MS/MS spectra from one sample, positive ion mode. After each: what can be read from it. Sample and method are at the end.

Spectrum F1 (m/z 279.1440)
261.134=34 (C12H21O6+ (H2O lost)),217.107=3,173.081=100 (C8H13O4+),155.070=53,151.097=15 (C6H15O4+),133.086=3,129.055=7 (C6H9O3+),127.076=2,111.044=17 (C6H7O2+),101.060=7 (C5H9O2+),89.060=13 (C4H9O2+),83.049=7 (C5H7O+)
Best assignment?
Tentatively O=C(CCCCC(=O)OCCOCCO)OCCO or a related isomer (C12H22O7, [M+H]+). Likely class: Fatty Acyls. Observed at 4.0 min.
Chance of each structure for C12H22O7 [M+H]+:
O=C(CCCCC(=O)OCCOCCO)OCCO: 27%
6-[2-[2-(2-hydroxyethoxy)ethoxy]ethoxy]-6-oxohexanoic acid, O=C(O)CCCCC(=O)OCCOCCOCCO: 3%
other: 70%

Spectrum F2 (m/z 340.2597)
340.260=100 (C18H34N3O3+ precursor),323.152=6,323.114=7,322.249=31 (C18H32N3O2+ (H2O lost)),322.165=2,322.130=12,305.140=7,305.103=8,304.121=5,294.136=3,287.129=4,287.093=2,277.147=3,277.109=2,276.126=3,262.109=3,259.134=4,259.097=3,234.114=2,231.137=2,231.102=3,228.160=6 (C12H22NO3+),227.176=2 (C12H23N2O2+),226.192=3 (C12H24N3O+),213.196=9 (C12H25N2O+),210.149=3 (C12H20NO2+),209.165=7 (C12H21N2O+),196.170=3 (C12H22NO+),177.092=2 (C11H13O2+),145.101=2 (C11H13+),114.091=8 (C6H12NO+),101.060=3 (C5H9O2+),100.112=10 (C6H14N+),99.044=2 (C5H7O2+),96.081=5 (C6H10N+),87.044=5 (C4H7O2+)
Identity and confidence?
Best ion formula, uncertain: C18H34N3O3+. Observed at 4.0 min.

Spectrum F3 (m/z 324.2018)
313.712=3,307.200=3,307.165=4,307.126=9,306.208=3,306.173=7,306.135=17,306.098=13,289.109=5,288.164=3,288.124=4,288.089=3,279.140=7,278.141=3,278.103=5,264.123=4,261.134=100 (C12H21O6+ (C2H9NO lost)),260.129=3,246.114=4,246.077=3,232.099=3,217.107=4,206.118=3,180.138=3,173.081=54 (C8H13O4+),157.101=3,155.070=28 (C8H11O3+),151.097=20 (C6H15O4+),133.086=4,124.076=3,113.060=5 (C6H9O2+),111.044=4,110.060=4,98.060=3,89.060=6 (C4H9O2+),83.050=3
What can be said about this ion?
Tentatively 6-[2-[2-(2-ethoxyethoxy)ethoxy]ethoxy]-6-oxohexanoic acid, CCOCCOCCOCCOC(=O)CCCCC(=O)O or a related isomer (C14H26O7, [M+NH4]+). Observed at 4.0 min.

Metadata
Source given for the study: environmental samples
MS platform: Q Exactive
Study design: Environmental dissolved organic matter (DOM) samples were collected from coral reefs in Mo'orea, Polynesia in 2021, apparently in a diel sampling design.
Material: reef water dissolved organic matter
Setting: coral reef
Data set: Moorea2021 Diel PearlJam Recharge
Accession: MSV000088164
